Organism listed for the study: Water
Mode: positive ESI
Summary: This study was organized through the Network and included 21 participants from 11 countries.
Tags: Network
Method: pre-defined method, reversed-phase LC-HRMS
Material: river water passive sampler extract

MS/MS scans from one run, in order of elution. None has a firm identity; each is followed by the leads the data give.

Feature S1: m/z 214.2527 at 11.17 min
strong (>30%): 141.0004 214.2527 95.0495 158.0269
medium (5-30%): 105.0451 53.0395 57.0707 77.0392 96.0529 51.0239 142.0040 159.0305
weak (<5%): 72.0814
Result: Tentative composition C14H32N+. Some main peaks are unassigned, so the spectrum may be mixed.

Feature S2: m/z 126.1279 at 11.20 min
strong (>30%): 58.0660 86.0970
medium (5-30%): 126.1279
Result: Tentative composition C8H16N+.
Fragment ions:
- 58.0660 = C3H8N+ (loss of C5H8)
- 86.0970 = C5H12N+ (loss of C3H4)
- 126.1279 = C8H16N+ precursor

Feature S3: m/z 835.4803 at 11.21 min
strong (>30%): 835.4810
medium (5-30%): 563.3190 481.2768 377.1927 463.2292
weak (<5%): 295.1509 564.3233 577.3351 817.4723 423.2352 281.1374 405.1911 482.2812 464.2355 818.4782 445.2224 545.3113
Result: Tentative composition C43H72NaO14+.
